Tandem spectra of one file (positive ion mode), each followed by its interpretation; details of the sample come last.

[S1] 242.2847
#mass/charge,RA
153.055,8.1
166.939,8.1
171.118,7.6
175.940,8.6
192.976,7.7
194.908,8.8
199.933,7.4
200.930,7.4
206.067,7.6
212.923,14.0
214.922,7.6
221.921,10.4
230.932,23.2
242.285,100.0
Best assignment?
Tentative composition C16H36N+. It comes off at 7.1 min.

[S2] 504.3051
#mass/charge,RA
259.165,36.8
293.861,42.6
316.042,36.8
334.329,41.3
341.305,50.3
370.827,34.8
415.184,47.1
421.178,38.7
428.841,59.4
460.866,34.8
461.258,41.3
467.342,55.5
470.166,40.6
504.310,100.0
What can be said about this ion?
Tentative composition C23H48NNaO7P+. A better scan would help confirm this. Some main peaks are unassigned, so the spectrum may be mixed. It comes off at 7.8 min.

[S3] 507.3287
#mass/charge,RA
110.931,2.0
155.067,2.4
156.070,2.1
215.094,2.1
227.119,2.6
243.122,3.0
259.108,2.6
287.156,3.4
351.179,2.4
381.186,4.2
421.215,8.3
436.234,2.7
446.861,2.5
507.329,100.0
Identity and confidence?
Tentative composition C29H47O7+. It comes off at 7.8 min.

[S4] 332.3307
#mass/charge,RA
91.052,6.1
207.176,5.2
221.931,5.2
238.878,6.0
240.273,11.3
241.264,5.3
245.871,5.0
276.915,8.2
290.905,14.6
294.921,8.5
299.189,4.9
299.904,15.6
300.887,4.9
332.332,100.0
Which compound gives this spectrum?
Tentative composition C23H42N+. It comes off at 7.8 min.

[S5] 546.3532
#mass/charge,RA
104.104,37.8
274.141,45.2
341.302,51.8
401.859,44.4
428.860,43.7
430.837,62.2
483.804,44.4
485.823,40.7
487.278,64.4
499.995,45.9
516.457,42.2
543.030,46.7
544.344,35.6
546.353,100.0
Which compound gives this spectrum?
Tentatively the lipid LPC 18:0 or its isomer PC O-18:0 (C26H54NO7P, [M+Na]+). Some main peaks are unassigned, so the spectrum may be mixed. It comes off at 7.8 min.

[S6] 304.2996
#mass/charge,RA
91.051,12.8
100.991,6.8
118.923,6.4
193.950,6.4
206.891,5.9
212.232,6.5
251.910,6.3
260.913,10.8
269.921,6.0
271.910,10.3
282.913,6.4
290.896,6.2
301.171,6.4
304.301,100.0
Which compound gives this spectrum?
Tentative composition C21H38N+. It comes off at 8.4 min.

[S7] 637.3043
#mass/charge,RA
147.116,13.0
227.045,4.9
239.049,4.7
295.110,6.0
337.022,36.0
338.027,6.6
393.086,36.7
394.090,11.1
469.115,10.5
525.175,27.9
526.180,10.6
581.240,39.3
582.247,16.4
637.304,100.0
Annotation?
Tentative composition C33H51O8P2+. It comes off at 9.7 min.
Candidates for C33H50O8P2 [M+H]+, with the chance of each: CC(C)(C)c1ccc(OP2(=O)OCC3(CO2)COP(=O)(Oc2ccc(C(C)(C)C)cc2C(C)(C)C)OC3)c(C(C)(C)C)c1, p=0.47; none of these, p=0.53
Assigned peaks: 147.116: C11H15+; 227.045: C10H12O4P+; 393.086: C15H23O8P2+; 469.115: C21H27O8P2+; 525.175: C25H35O8P2+; 581.240: C29H43O8P2+ (loss of C4H8); 637.304: C33H51O8P2+ precursor

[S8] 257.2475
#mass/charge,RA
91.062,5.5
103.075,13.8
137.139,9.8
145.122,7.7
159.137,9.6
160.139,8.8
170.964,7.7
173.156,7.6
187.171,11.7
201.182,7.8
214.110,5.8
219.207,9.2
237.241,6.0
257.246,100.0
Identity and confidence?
Tentative composition C16H33O2+. It comes off at 9.9 min.

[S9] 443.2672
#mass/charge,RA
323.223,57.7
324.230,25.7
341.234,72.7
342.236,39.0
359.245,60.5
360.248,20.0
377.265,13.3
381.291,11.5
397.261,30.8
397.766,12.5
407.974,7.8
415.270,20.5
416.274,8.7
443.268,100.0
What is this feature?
Neutral losses: CO to 415.270, CH2O2 to 397.261. Ranked ion formulas (unconfirmed): C21H39N4O4S+ (86% of fragment height). It comes off at 10.0 min.

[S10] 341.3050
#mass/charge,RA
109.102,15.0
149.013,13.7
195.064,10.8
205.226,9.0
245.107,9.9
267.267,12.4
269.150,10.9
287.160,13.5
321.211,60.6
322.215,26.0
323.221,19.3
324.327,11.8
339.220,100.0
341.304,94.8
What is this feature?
Tentative composition C21H41O3+. A better scan would help confirm this. Some main peaks are unassigned, so the spectrum may be mixed. It comes off at 10.0 min.

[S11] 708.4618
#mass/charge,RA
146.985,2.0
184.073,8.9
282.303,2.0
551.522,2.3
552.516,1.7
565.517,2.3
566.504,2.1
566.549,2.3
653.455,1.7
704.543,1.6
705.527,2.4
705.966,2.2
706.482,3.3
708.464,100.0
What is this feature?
Tentative composition C39H67NO8P+. It comes off at 10.4 min.

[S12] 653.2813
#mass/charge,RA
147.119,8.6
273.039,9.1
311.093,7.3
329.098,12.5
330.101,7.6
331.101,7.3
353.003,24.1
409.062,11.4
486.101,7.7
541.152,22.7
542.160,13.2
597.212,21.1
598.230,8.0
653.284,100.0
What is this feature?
Ranked ion formulas (unconfirmed): C32H45O14+ (76% of fragment height). It comes off at 10.4 min.

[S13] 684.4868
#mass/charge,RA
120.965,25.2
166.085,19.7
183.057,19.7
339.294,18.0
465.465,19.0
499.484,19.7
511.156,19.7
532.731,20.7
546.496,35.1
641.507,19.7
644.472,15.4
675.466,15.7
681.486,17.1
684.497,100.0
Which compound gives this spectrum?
Ion C36H72NNaO7P+, likely [M+Na]+ of C36H72NO7P; structure open. A better scan would help confirm this. It comes off at 10.4 min.
Assigned peaks: 465.465: C31H61O2+; 684.497: C36H72NNaO7P+ precursor

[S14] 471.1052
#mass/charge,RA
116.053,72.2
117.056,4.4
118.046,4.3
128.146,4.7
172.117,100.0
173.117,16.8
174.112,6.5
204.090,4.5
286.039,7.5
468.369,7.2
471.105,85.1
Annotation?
Likely aluminium adduct ion: AlC17H25O12Na+. It comes off at 10.5 min.

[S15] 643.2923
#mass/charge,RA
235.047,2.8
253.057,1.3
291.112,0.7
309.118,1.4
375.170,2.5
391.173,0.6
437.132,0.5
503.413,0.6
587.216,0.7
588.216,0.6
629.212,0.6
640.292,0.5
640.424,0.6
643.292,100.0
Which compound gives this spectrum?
Ion C33H50NaO7P2+, likely [M+Na]+ of C33H50O7P2; structure open. Another ion of the same compound would help confirm this. It comes off at 11.0 min.
Assigned peaks: 437.132: C21H27O6P2+; 643.292: C33H50NaO7P2+ precursor

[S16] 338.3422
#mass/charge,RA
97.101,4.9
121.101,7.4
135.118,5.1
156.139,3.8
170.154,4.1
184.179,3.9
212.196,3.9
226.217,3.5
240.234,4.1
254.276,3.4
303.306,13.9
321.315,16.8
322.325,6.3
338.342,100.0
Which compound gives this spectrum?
Probably FA 22:1 amide, C22H43NO, as [M+H]+. It comes off at 11.0 min.
Assigned peaks: 97.101: C7H13+; 121.101: C9H13+; 135.118: C10H15+; 156.139: C9H18NO+; 170.154: C10H20NO+; 226.217: C14H28NO+; 240.234: C15H30NO+ (loss of C7H14); 303.306: C22H39+ (loss of H2O + NH3); 321.315: C22H41O+ (loss of NH3); 338.342: C22H44NO+ precursor

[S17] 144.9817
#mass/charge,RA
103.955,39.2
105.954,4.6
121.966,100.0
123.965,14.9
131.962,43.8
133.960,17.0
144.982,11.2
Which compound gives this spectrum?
Reads as inorganic or metal-containing ion. It comes off at 11.4 min.

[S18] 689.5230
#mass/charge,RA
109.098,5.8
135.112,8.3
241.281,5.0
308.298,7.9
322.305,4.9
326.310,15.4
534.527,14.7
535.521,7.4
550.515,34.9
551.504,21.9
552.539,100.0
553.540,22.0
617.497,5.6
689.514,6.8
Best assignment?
Ranked ion formulas (unconfirmed): C37H74N2O7P+ (83% of fragment height). It comes off at 11.4 min.

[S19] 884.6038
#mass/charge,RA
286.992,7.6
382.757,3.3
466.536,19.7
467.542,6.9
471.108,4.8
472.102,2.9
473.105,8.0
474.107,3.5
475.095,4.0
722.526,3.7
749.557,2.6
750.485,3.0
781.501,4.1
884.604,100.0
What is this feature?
Tentative composition C46H87NNaO13+. A better scan would help confirm this. It comes off at 11.5 min.

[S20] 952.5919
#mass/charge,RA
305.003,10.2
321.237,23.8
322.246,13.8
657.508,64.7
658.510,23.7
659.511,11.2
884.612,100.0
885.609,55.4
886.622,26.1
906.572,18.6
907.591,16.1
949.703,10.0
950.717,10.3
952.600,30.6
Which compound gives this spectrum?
Tentative composition C51H87NO13P+. It comes off at 11.5 min.

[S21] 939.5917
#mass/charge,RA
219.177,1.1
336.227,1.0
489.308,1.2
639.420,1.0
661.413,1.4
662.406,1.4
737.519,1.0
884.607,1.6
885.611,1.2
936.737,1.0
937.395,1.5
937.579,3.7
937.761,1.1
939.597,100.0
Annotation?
Tentative composition C56H84NaO10+. A better scan would help confirm this. It comes off at 11.5 min.

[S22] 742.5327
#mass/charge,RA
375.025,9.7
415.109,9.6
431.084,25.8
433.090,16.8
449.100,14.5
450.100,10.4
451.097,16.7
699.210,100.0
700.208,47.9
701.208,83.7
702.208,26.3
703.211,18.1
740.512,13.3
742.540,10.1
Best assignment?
Tentative composition C41H77NO8P+. A better scan would help confirm this. Some main peaks are unassigned, so the spectrum may be mixed. It comes off at 11.7 min.

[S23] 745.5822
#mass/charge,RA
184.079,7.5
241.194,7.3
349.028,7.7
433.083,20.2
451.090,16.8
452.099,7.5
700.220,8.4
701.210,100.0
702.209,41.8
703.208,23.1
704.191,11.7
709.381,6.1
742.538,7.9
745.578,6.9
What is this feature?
Tentative composition C41H82N2O7P+. A better scan would help confirm this. Some main peaks are unassigned, so the spectrum may be mixed. It comes off at 11.7 min.

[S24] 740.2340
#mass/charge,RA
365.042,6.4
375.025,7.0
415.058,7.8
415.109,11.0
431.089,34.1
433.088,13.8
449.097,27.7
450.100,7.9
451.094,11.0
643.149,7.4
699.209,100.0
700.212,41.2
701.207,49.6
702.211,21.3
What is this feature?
Ranked ion formulas (unconfirmed): C40H38NO13+ (91% of fragment height). It comes off at 11.7 min.

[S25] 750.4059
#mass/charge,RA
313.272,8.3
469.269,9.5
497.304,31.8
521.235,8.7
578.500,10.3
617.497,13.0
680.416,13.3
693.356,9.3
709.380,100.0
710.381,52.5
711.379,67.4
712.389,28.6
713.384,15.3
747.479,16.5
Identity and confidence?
Ranked ion formulas (unconfirmed): C39H60NO13+ (71% of fragment height). It comes off at 11.7 min.

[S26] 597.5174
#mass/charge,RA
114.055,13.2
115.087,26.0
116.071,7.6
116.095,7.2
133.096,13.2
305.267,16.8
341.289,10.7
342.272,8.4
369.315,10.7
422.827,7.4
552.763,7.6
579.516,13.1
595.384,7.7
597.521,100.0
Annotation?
Tentative composition C35H69N2O5+. A better scan would help confirm this. It comes off at 11.8 min.
Candidates for C35H68N2O5 [M+H]+, with the chance of each: CCCCCCCCCCCCCCCC(=O)OC(CCCCCCCCCCC)CC(=O)NC(CCCN)C(=O)O (in silico), p=0.10; none of these, p=0.90
Assigned peaks: 114.055: C5H8NO2+; 115.087: C5H11N2O+; 116.071: C5H10NO2+; 133.096: C5H13N2O2+; 305.267: C17H37O4+; 369.315: C21H41N2O3+; 579.516: C35H67N2O4+ (loss of H2O); 597.521: C35H69N2O5+ precursor

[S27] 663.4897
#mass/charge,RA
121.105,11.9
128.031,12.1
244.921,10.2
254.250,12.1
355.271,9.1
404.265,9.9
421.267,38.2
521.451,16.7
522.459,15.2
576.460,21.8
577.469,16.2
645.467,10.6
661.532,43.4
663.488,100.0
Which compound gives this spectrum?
The ion is C36H68N2NaO7+. Class: Carboxylic acids and derivatives. A better scan would help confirm this. It comes off at 12.3 min.
Assigned peaks: 128.031: C3H7NNaO3+; 254.250: C16H32NO+; 421.267: C21H38N2NaO5+; 663.488: C36H68N2NaO7+ precursor

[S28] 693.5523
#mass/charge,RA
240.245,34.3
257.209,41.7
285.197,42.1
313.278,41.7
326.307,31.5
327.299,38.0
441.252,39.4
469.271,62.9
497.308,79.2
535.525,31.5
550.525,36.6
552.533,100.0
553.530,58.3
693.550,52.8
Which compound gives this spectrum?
Probably PE-Cer 35:0;O3, C37H77N2O7P, as [M+H]+. A better scan would help confirm this. It comes off at 12.4 min.
Assigned peaks: 257.209: C15H29O3+; 326.307: C20H40NO2+; 327.299: C19H39N2O2+; 552.533: C35H70NO3+; 553.530: C34H69N2O3+; 693.550: C37H78N2O7P+ precursor

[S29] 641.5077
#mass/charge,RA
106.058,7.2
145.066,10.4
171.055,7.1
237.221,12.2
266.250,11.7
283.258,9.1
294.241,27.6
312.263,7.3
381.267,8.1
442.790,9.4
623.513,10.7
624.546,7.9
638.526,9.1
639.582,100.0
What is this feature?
The ion is C36H69N2O7+. Another ion of the same compound would help confirm this. It comes off at 12.4 min.

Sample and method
Instrument: maXis
Time: day 14 (visit 2)
Method: C18 reversed-phase UPLC, maXis Q-TOF, positive ESI
Clinical group: chronic periodontitis
Project: Periodontitis
Tags: periodontitis
